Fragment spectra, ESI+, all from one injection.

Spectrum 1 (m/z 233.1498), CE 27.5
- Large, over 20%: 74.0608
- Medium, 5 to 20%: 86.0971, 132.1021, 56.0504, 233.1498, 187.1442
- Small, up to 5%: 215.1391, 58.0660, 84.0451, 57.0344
Ion C10H21N2O4+, likely [M+H]+ of C10H20N2O4; structure open. Class: Carboxylic acids and derivatives. Confidence 0.99.
Fragment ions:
  233.1498 precursor
  215.1391 C10H19N2O3+ (loss of H2O)
  187.1442 C9H19N2O2+ (loss of CH2O2)
  132.1021 C6H14NO2+
  86.0971 C5H12N+
  74.0608 C3H8NO+
  56.0504 C3H6N+
Possible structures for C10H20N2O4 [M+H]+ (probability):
  Threonylleucine, CC(C)CC(NC(=O)C(N)C(C)O)C(=O)O: 0.30
  Thr-Ile, CCC(C)C(NC(=O)C(N)C(C)O)C(=O)O: 0.10
  something else: 0.60

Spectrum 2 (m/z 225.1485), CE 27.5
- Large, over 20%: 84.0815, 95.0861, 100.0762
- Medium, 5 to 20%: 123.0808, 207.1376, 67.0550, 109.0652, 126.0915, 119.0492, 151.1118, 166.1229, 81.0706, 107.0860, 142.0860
Precursor loses H2O to 207.1376. Low-mass fragments fit 166.1229 C10H16NO+, 151.1118 C10H15O+, 123.0808 C8H11O+, 109.0652 C7H9O+, 107.0860 C8H11+, 95.0861 C7H11+, 81.0706 C6H9+.

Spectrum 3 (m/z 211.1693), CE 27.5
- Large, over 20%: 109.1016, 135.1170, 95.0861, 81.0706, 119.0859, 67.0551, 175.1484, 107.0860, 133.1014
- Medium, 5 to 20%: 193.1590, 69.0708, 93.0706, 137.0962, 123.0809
Ion C13H23O2+, likely [M+H]+ of C13H22O2; structure open. Confidence 0.83.
Fragment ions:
  193.1590 C13H21O+ (loss of H2O)
  175.1484 C13H19+ (loss of 2 H2O)
  137.0962 C9H13O+ (loss of C4H10O)
  135.1170 C10H15+ (loss of C3H8O2)
  133.1014 C10H13+ (loss of C3H10O2)
  123.0809 C8H11O+ (loss of C5H12O)
  109.1016 C8H13+
  107.0860 C8H11+
  95.0861 C7H11+
  93.0706 C7H9+
  81.0706 C6H9+
  69.0708 C5H9+
  67.0551 C5H7+

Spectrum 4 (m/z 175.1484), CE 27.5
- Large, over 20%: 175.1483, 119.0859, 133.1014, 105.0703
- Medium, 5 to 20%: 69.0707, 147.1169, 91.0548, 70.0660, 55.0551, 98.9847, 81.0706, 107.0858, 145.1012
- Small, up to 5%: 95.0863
Precursor loses C2H4 to 147.1169, C3H6 to 133.1014, C4H8 to 119.0859. Low-mass fragments fit 147.1169 C11H15+, 145.1012 C11H13+, 133.1014 C10H13+, 119.0859 C9H11+, 107.0858 C8H11+, 105.0703 C8H9+, 95.0863 C7H11+, 91.0548 C7H7+, 81.0706 C6H9+.

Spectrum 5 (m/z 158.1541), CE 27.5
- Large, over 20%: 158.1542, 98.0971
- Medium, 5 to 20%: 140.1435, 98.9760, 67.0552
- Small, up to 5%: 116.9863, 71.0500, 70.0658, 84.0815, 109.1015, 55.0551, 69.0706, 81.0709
[M+H]+ of C9H19NO; best candidate, uncertain: Pinidinol, CC(O)CC1CCCC(C)N1. Class: Piperidines. Confidence 0.63.
Fragment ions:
  158.1542 precursor
  140.1435 C9H18N+ (loss of H2O)
  109.1015 C8H13+ (loss of CH7NO)
  98.0971 C6H12N+ (loss of C3H8O)
  84.0815 C5H10N+ (loss of C4H10O)
  71.0500 C4H7O+ (loss of C5H13N)
  70.0658 C4H8N+ (loss of C5H12O)
  67.0552 C5H7+ (loss of C4H13NO)
Possible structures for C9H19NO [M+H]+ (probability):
  Pinidinol, CC(O)CC1CCCC(C)N1: 0.63
  1-(azepan-2-yl)propan-2-ol, CC(O)CC1CCCCCN1: 0.04
  1-[(2R,6R)-6-methylpiperidin-2-yl]propan-1-ol, CCC(O)C1CCCC(C)N1: 0.04
  something else: 0.29

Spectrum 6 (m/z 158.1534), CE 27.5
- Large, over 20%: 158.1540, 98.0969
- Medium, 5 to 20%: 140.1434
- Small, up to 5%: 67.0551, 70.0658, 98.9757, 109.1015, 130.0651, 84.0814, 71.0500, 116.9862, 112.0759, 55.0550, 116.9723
[M+H]+ of C9H19NO; best candidate, uncertain: Pinidinol, CC(O)CC1CCCC(C)N1. Class: Piperidines. Confidence 0.62.
Fragment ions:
  158.1540 precursor
  140.1434 C9H18N+ (loss of H2O)
  109.1015 C8H13+ (loss of CH7NO)
  98.0969 C6H12N+ (loss of C3H8O)
  84.0814 C5H10N+ (loss of C4H10O)
  71.0500 C4H7O+ (loss of C5H13N)
  70.0658 C4H8N+ (loss of C5H12O)
  67.0551 C5H7+ (loss of C4H13NO)
Possible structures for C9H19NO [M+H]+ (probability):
  Pinidinol, CC(O)CC1CCCC(C)N1: 0.62
  1-(azepan-2-yl)propan-2-ol, CC(O)CC1CCCCCN1: 0.04
  1-[(2R,6R)-6-methylpiperidin-2-yl]propan-1-ol, CCC(O)C1CCCC(C)N1: 0.04
  something else: 0.30

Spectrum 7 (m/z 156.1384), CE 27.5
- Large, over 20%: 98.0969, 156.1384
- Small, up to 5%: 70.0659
Ion C9H18NO+, likely [M+H]+ of C9H17NO; structure open. Confidence 0.96.
Fragment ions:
  156.1384 precursor
  98.0969 C6H12N+ (loss of C3H6O)
Possible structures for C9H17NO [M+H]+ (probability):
  1-[(2S)-1-methylpiperidin-2-yl]propan-2-one, CC(=O)CC1CCCCN1C: 0.16
  something else: 0.84

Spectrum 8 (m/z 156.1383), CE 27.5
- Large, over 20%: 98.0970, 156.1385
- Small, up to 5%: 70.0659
[M+H]+ of C9H17NO, probably 1-[(2S)-1-methylpiperidin-2-yl]propan-2-one, CC(=O)CC1CCCCN1C. Confidence 0.74.
Fragment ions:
  156.1385 precursor
  98.0970 C6H12N+ from *C1CCCCN1C
Possible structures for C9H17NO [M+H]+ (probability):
  1-[(2S)-1-methylpiperidin-2-yl]propan-2-one, CC(=O)CC1CCCCN1C: 0.74
  something else: 0.26

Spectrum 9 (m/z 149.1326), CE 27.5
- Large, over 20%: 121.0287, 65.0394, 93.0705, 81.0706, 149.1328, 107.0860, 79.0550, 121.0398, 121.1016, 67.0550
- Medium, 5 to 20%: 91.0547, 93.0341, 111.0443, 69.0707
Ion formula C11H17+; adduct and structure open. Confidence 1.00.
Fragment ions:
  149.1328 precursor
  121.1016 C9H13+ (loss of C2H4)
  107.0860 C8H11+ (loss of C3H6)
  93.0705 C7H9+ (loss of C4H8)
  91.0547 C7H7+ (loss of C4H10)
  81.0706 C6H9+ (loss of C5H8)
  79.0550 C6H7+ (loss of C5H10)
  69.0707 C5H9+ (loss of C6H8)
  67.0550 C5H7+ (loss of C6H10)
  65.0394 C5H5+ (loss of C6H12)

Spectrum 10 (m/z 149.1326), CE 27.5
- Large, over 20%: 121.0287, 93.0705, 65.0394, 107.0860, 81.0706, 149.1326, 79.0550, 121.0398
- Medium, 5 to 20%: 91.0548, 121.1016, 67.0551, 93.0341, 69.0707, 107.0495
Ion formula C11H17+; adduct and structure open. Confidence 1.00.
Fragment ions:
  149.1326 precursor
  121.1016 C9H13+ (loss of C2H4)
  107.0860 C8H11+ (loss of C3H6)
  93.0705 C7H9+ (loss of C4H8)
  91.0548 C7H7+ (loss of C4H10)
  81.0706 C6H9+ (loss of C5H8)
  79.0550 C6H7+ (loss of C5H10)
  69.0707 C5H9+ (loss of C6H8)
  67.0551 C5H7+ (loss of C6H10)
  65.0394 C5H5+ (loss of C6H12)

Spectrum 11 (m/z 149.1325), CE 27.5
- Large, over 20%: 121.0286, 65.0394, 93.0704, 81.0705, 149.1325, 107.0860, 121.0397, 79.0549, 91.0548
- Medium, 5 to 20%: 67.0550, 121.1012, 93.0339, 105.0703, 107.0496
Ion formula C11H17+; adduct and structure open. Confidence 1.00.
Fragment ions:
  149.1325 precursor
  121.1012 C9H13+ (loss of C2H4)
  107.0860 C8H11+ (loss of C3H6)
  105.0703 C8H9+ (loss of C3H8)
  93.0704 C7H9+ (loss of C4H8)
  91.0548 C7H7+ (loss of C4H10)
  81.0705 C6H9+ (loss of C5H8)
  79.0549 C6H7+ (loss of C5H10)
  67.0550 C5H7+ (loss of C6H10)
  65.0394 C5H5+ (loss of C6H12)

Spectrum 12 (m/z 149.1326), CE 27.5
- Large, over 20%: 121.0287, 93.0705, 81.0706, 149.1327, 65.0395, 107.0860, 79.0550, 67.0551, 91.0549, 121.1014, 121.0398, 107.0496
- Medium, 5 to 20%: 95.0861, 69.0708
Ion formula C11H17+; adduct and structure open. Confidence 1.00.
Fragment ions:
  149.1327 precursor
  121.1014 C9H13+ (loss of C2H4)
  107.0860 C8H11+ (loss of C3H6)
  95.0861 C7H11+ (loss of C4H6)
  93.0705 C7H9+ (loss of C4H8)
  91.0549 C7H7+ (loss of C4H10)
  81.0706 C6H9+ (loss of C5H8)
  79.0550 C6H7+ (loss of C5H10)
  69.0708 C5H9+ (loss of C6H8)
  67.0551 C5H7+ (loss of C6H10)
  65.0395 C5H5+ (loss of C6H12)

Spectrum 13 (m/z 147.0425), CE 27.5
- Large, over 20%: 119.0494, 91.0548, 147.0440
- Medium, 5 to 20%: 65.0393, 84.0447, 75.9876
Low-mass fragments fit 91.0548 C7H7+, 84.0447 C4H6NO+, 65.0393 C5H5+. Possible markers: 91.0548 (benzyl or tropylium).

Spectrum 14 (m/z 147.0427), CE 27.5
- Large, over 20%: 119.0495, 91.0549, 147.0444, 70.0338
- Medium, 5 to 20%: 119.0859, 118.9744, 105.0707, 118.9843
Low-mass fragments fit 91.0549 C7H7+. Possible markers: 91.0549 (benzyl or tropylium).

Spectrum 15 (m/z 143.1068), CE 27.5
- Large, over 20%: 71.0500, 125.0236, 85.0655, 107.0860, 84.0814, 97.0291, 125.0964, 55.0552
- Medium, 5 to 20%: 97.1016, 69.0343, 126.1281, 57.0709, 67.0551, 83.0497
Precursor loses H2O to 125.0964, 2 H2O to 107.0860, CH2O2 to 97.1016. Low-mass fragments fit 125.0964 C8H13O+, 97.1016 C7H13+, 85.0655 C5H9O+, 84.0814 C5H10N+, 83.0497 C5H7O+. Possible markers: 84.0814 (lysine or pipecolate immonium).

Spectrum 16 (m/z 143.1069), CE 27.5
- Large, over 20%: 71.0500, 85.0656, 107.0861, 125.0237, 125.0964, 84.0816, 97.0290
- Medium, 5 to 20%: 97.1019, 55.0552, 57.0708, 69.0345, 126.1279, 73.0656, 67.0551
Precursor loses H2O to 125.0964, 2 H2O to 107.0861, CH2O2 to 97.1019. Low-mass fragments fit 125.0964 C8H13O+, 97.1019 C7H13+, 85.0656 C5H9O+.

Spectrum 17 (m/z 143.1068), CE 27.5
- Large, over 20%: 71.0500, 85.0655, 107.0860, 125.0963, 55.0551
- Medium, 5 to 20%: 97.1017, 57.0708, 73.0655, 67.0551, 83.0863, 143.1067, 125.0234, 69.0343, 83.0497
Ion C8H15O2+, likely [M+H]+ of C8H14O2; structure open. Confidence 0.89.
Fragment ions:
  143.1067 precursor
  125.0963 C8H13O+ (loss of H2O)
  107.0860 C8H11+ (loss of 2 H2O)
  97.1017 C7H13+ (loss of CH2O2)
  85.0655 C5H9O+ (loss of C3H6O)
  83.0863 C6H11+ (loss of C2H4O2)
  83.0497 C5H7O+ (loss of C3H8O)
  73.0655 C4H9O+ (loss of C4H6O)
  71.0500 C4H7O+ (loss of C4H8O)
  69.0343 C4H5O+ (loss of C4H10O)
  67.0551 C5H7+ (loss of C3H8O2)
  57.0708 C4H9+ (loss of C4H6O2)
  55.0551 C4H7+ (loss of C4H8O2)

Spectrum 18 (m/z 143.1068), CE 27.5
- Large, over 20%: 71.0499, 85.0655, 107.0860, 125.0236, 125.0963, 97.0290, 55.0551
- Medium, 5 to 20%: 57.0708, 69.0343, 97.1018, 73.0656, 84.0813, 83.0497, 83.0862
Precursor loses H2O to 125.0963, 2 H2O to 107.0860, CH2O2 to 97.1018, C2H4O2 to 83.0862. Low-mass fragments fit 125.0963 C8H13O+, 97.1018 C7H13+, 85.0655 C5H9O+, 84.0813 C5H10N+, 83.0862 C6H11+, 83.0497 C5H7O+, 73.0656 C4H9O+.

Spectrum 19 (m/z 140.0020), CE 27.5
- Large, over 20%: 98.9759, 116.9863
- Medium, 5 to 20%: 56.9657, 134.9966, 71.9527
Likely inorganic or metal-containing ion. Confidence 0.80.

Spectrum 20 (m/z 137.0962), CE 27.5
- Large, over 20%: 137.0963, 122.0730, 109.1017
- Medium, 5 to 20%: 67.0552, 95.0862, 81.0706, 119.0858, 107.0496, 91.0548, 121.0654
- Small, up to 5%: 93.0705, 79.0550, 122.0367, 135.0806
Ion C9H13O+, likely [M+H]+ of C9H12O; structure open. Confidence 0.89.
Fragment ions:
  137.0963 precursor
  122.0730 C8H10O+•
  121.0654 C8H9O+ (loss of CH4)
  119.0858 C9H11+ (loss of H2O)
  109.1017 C8H13+ (loss of CO)
  107.0496 C7H7O+ (loss of C2H6)
  95.0862 C7H11+ (loss of C2H2O)
  93.0705 C7H9+ (loss of C2H4O)
  91.0548 C7H7+ (loss of C2H6O)
  81.0706 C6H9+ (loss of C3H4O)
  79.0550 C6H7+ (loss of C3H6O)
  67.0552 C5H7+ (loss of C4H6O)
Possible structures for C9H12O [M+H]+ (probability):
  2,4,4-trimethylcyclohexa-2,5-dien-1-one, CC1=CC(C)(C)C=CC1=O: 0.22
  2,3,6-Trimethylphenol, Cc1ccc(C)c(O)c1C: 0.15
  2,3,5-trimethylphenol, Cc1cc(C)c(C)c(O)c1: 0.09
  2,3,4-trimethylcyclohexa-2,5-dien-1-one, CC1=C(C)C(C)C=CC1=O: 0.06
  3,4,5-trimethylphenol, Cc1cc(O)cc(C)c1C: 0.06
  something else: 0.42

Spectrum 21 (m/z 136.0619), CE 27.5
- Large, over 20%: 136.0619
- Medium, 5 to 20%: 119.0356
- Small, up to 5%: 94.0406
Ion formula C5H6N5+; adduct and structure open. Confidence 1.00.
Fragment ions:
  136.0619 precursor
  119.0356 C5H3N4+ (loss of NH3)
  94.0406 C4H4N3+ (loss of CH2N2)

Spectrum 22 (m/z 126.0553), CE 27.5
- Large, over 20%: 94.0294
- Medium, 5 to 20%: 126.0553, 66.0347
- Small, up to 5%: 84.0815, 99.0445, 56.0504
Ion C6H8NO2+, likely [M+H]+ of C6H7NO2; structure open. Confidence 0.90.
Fragment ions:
  126.0553 precursor
  94.0294 C5H4NO+ (loss of CH4O)
  66.0347 C4H4N+ (loss of C2H4O2)

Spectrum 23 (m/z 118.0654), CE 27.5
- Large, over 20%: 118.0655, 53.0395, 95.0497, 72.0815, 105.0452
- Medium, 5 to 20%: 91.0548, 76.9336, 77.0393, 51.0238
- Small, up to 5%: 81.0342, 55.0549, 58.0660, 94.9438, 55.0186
Ion formula C8H8N+; adduct and structure open.

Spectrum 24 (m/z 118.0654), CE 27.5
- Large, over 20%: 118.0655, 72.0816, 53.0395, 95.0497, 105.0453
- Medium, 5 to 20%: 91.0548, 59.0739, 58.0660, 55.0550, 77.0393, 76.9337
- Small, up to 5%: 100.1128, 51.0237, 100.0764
Ion formula C8H8N+; adduct and structure open.

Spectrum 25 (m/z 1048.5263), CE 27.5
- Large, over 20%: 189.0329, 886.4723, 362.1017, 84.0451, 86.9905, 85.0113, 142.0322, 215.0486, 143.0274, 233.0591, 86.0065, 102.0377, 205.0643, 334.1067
Low-mass fragments fit 84.0451 C4H6NO+. Possible markers: 84.0451 (glutamate or glutamine fragment).

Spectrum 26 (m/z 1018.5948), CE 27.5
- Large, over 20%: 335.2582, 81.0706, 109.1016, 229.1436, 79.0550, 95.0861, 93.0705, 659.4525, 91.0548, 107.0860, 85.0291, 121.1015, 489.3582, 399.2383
Ion formula probably C51H88NO19+. Confidence 0.63.
Fragment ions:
  659.4525 C39H63O8+
  489.3582 C30H49O5+
  399.2383 C21H35O7+
  335.2582 C21H35O3+
  229.1436 C12H21O4+
  121.1015 C9H13+
  109.1016 C8H13+
  107.0860 C8H11+
  95.0861 C7H11+
  93.0705 C7H9+
  91.0548 C7H7+
  85.0291 C4H5O2+
  81.0706 C6H9+
  79.0550 C6H7+

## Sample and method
Species named by the depositors: Sedum alfredii
Acquired on: Q Exactive
Study: Reference metabolome of Sedum alfredii, several tissues, redundant spectra removed
